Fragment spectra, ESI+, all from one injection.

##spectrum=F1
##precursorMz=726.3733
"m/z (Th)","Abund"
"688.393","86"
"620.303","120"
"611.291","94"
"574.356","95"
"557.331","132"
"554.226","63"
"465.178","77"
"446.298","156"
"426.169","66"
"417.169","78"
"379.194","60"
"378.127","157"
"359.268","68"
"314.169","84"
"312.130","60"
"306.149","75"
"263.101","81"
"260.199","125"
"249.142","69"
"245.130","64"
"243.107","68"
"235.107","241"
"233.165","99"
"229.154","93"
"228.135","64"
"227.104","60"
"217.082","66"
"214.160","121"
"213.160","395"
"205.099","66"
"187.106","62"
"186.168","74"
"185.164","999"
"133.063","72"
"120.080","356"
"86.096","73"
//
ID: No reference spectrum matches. No confident formula. Low-mass fragments fit 120.080 C8H10N+, 86.096 C5H12N+. Possible markers: 120.080 (phenylalanine immonium). Observed at 197 s.

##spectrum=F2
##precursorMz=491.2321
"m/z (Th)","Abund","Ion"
"393.199","74",""
"381.205","98",""
"376.166","446","C22H22N3O3+ (C2H13NO2S lost)"
"360.200","119",""
"358.151","116","C19H22N2O5+•"
"293.213","108",""
"293.118","100","C14H19N3O2S+•"
"292.083","78",""
"263.139","465","C14H19N2O3+"
"255.144","77","C11H19N4O3+"
"245.127","506","C14H17N2O2+"
"230.111","84",""
"229.134","83",""
"229.099","791","C10H17N2O2S+"
"227.139","77","C11H19N2O3+"
"218.135","119",""
"217.134","999","C13H17N2O+"
"211.145","88",""
"207.099","88",""
"206.081","195","C11H12NO3+"
"202.113","106",""
"201.105","800","C9H17N2OS+"
"185.108","101","C12H13N2+"
"181.100","206",""
"180.102","160","C10H14NO2+"
"177.099","101","C5H13N4O3+"
"159.091","265","C10H11N2+"
"145.061","276","C5H9N2O3+"
"136.077","204",""
"130.066","157",""
"121.087","134",""
"120.081","700","C8H10N+"
"116.070","272","C5H10NO2+"
"104.053","605","C4H10NS+"
"103.055","82",""
"86.096","108","C5H12N+"
//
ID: C24H35N4O5S+; most likely C24H34N4O5S as [M+H]+. No structure assigned. (p = 0.77). Observed at 217 s.
Chance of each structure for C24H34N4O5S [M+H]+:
- CSCCC(N)C(=O)N1CCCC1C(=O)NC(Cc1ccccc1)C(=O)N1CCCC1C(=O)O (in silico), p=12%
- not listed, p=88%

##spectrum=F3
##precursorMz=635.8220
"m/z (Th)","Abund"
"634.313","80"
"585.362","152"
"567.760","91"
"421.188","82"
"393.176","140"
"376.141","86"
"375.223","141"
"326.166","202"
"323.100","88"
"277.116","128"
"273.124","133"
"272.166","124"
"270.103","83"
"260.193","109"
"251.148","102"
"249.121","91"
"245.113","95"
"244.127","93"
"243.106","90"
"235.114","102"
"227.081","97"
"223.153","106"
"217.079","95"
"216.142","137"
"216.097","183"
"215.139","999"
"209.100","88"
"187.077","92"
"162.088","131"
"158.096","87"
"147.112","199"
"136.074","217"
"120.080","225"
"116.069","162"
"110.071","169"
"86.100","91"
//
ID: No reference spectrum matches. No confident formula. Low-mass fragments fit 158.096 C11H12N+, 120.080 C8H10N+, 110.071 C5H8N3+. Possible markers: 120.080 (phenylalanine immonium), 110.071 (histidine immonium). Observed at 168 s.

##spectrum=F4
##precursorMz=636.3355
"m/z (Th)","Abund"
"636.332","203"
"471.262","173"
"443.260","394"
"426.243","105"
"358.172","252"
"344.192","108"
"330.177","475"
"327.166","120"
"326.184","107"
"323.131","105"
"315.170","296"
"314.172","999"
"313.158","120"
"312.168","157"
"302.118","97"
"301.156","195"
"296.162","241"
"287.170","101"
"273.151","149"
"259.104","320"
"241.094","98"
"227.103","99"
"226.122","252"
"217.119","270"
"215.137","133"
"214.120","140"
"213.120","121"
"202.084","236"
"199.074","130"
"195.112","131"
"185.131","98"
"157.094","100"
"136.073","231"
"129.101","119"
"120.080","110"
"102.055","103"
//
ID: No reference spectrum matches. No confident formula. Low-mass fragments fit 120.080 C8H10N+, 102.055 C4H8NO2+. Observed at 194 s.

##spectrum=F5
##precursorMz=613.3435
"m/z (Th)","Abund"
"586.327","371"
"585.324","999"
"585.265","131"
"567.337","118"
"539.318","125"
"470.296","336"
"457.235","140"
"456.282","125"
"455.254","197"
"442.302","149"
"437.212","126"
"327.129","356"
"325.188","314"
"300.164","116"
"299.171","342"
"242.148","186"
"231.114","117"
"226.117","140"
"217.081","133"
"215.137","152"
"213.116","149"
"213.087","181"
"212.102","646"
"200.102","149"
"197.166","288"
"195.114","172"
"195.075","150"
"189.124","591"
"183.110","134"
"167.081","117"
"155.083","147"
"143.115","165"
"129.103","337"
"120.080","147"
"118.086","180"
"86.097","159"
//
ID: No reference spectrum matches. No confident formula. Neutral losses: CH2O2 to 567.337. Low-mass fragments fit 118.086 C5H12NO2+. Observed at 200 s.

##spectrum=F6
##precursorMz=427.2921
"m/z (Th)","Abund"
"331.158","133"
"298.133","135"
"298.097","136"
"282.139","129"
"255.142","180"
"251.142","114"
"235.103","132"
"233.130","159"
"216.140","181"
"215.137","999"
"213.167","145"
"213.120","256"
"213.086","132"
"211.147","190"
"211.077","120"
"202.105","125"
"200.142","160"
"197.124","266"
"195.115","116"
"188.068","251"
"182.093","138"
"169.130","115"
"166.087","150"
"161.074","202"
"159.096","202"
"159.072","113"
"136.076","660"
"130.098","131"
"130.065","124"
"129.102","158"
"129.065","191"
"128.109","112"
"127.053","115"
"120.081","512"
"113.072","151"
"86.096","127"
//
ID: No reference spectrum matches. No confident formula. Low-mass fragments fit 130.065 C9H8N+, 129.102 C6H13N2O+, 129.065 C5H9N2O2+, 86.096 C5H12N+. Observed at 185 s.

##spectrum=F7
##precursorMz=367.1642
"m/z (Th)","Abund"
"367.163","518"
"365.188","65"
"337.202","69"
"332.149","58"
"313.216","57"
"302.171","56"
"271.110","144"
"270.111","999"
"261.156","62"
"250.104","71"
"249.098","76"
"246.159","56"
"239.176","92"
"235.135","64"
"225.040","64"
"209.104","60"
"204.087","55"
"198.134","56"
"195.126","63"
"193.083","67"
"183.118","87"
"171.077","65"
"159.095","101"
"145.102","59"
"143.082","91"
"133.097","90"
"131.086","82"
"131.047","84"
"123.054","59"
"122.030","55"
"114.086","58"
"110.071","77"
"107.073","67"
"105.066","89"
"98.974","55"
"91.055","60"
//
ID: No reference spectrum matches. No confident formula. Low-mass fragments fit 133.097 C5H13N2O2+, 110.071 C5H8N3+, 105.066 C3H9N2O2+. Observed at 240 s.

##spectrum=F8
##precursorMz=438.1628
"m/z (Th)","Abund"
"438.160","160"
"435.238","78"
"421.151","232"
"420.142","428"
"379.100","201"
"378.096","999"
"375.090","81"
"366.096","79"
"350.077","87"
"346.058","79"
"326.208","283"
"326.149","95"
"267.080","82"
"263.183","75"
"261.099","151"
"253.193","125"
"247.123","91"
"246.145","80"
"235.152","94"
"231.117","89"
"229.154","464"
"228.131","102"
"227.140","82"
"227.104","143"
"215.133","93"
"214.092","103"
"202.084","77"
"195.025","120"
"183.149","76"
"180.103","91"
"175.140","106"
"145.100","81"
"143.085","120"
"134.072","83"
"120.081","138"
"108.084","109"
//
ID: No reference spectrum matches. No confident formula. Low-mass fragments fit 143.085 C11H11+, 120.081 C8H10N+. Observed at 224 s.

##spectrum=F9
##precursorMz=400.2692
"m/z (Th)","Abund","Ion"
"347.224","268",""
"330.206","94","C20H28NO3+ (CH10O3 lost)"
"329.215","366",""
"311.198","123",""
"272.211","277",""
"271.204","747","C19H27O+ (C2H11NO5 lost)"
"265.197","288",""
"254.202","999","C19H26+•"
"253.195","750","C19H25+ (C2H13NO6 lost)"
"239.176","114",""
"233.119","90",""
"229.150","151",""
"227.143","93",""
"222.120","148",""
"221.112","105",""
"215.102","115",""
"207.091","98",""
"206.097","92",""
"199.150","121",""
"195.107","90",""
"189.085","101",""
"183.143","97",""
"181.110","117","C10H15NO2+•"
"180.099","186",""
"171.113","120",""
"163.107","98",""
"161.129","225",""
"160.126","94",""
"159.117","227","C12H15+"
"157.106","172",""
"147.115","191",""
"145.108","96",""
"135.117","128","C10H15+"
"133.967","110",""
"133.100","112","C10H13+"
"119.086","103",""
//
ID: Tentative composition C21H38NO6+. (p = 0.58). Observed at 232 s.

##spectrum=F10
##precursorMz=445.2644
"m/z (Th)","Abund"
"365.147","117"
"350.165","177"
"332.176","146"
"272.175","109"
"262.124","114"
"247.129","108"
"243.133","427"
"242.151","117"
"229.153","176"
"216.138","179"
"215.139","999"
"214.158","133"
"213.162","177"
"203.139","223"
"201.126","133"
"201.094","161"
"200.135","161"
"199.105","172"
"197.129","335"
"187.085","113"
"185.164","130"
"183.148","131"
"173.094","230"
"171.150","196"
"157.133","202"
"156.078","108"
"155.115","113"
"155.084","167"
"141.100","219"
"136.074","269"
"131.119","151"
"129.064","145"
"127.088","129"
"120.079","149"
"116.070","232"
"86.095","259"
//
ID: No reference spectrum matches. No confident formula. Low-mass fragments fit 157.133 C8H17N2O+, 116.070 C5H10NO2+. Observed at 172 s.

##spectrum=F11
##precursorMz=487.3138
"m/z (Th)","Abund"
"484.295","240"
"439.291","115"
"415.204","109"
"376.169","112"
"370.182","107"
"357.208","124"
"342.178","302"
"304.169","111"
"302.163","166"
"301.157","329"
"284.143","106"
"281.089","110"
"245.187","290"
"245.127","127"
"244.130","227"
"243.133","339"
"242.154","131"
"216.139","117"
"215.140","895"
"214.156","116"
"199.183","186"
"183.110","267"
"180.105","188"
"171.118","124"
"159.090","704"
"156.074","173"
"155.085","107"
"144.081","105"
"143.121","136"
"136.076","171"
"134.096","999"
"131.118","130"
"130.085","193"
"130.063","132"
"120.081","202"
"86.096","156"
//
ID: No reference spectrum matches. No confident formula. Low-mass fragments fit 155.085 C12H11+, 144.081 C10H10N+, 136.076 C8H10NO+, 134.096 C9H12N+, 120.081 C8H10N+, 86.096 C5H12N+. Possible markers: 136.076 (tyrosine immonium), 120.081 (phenylalanine immonium), 86.096 (leucine or isoleucine immonium). Observed at 220 s.

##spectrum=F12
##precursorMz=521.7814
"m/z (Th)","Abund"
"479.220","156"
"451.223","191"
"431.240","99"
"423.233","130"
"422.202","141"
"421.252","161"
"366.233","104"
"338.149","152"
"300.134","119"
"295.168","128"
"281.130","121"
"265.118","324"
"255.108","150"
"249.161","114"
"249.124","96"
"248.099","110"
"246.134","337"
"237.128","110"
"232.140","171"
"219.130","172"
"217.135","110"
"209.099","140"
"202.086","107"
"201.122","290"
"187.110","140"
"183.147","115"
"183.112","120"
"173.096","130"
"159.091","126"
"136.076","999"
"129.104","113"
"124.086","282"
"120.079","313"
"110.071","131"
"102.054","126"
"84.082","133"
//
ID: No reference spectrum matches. No confident formula. Low-mass fragments fit 159.091 C10H11N2+, 136.076 C8H10NO+, 124.086 C6H10N3+, 102.054 C4H8NO2+. Possible markers: 136.076 (tyrosine immonium). Observed at 188 s.

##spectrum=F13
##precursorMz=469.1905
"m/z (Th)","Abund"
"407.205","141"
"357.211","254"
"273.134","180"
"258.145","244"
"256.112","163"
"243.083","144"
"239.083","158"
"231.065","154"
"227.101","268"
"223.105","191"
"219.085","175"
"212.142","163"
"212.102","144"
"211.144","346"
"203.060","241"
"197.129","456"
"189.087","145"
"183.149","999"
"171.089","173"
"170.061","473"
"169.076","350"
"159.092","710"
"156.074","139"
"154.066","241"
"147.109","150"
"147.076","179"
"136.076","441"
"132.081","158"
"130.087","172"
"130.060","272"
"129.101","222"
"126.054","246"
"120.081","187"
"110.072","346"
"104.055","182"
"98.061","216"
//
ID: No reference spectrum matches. No confident formula. Low-mass fragments fit 147.076 C5H11N2O3+, 136.076 C8H10NO+, 132.081 C9H10N+, 126.054 C6H8NO2+. Possible markers: 136.076 (tyrosine immonium). Observed at 166 s.

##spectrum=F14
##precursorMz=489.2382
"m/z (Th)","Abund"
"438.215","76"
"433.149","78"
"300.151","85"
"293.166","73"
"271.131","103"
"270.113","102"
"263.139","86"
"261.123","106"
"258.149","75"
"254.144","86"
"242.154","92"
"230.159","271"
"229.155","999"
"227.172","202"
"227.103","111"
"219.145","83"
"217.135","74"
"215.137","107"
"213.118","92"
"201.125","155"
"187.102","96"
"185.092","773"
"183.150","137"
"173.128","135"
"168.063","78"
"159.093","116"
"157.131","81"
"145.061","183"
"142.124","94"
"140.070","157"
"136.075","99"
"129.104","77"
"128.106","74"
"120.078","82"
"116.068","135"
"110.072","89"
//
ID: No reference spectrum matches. No confident formula. Low-mass fragments fit 173.128 C8H17N2O2+, 145.061 C5H9N2O3+, 140.070 C7H10NO2+, 136.075 C8H10NO+. Observed at 198 s.

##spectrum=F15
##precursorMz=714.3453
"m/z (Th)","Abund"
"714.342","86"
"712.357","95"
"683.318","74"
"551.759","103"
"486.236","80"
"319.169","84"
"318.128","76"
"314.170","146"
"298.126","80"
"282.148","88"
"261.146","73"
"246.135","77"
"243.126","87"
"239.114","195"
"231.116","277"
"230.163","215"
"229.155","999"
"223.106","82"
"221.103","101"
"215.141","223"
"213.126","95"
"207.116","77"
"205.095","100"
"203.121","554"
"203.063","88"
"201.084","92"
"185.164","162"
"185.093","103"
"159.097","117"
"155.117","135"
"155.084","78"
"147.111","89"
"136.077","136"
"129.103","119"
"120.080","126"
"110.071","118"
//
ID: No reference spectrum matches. No confident formula. Low-mass fragments fit 155.117 C8H15N2O+, 120.080 C8H10N+, 110.071 C5H8N3+. Observed at 198 s.

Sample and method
Organism or sample type: Mus musculus
Acquired on: impact
Study design: Mouse caecum tissue extracts were profiled by untargeted LC-MS/MS to study metabolites linked to intestinal FXR agonism and colon cancer. Runs include healthy caecum samples, colorectal cancer samples, solvent blanks, wash runs and standard mixes.
This injection: extract: methanol-water (1:1); method: C18 RP-UHPLC, Bruker Maxis Impact, positive ESI; health: healthy; material: caecum tissue
Study: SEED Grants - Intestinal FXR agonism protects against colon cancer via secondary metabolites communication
Tags: SEED Grants, Mouse, GNPS, Metabolomics
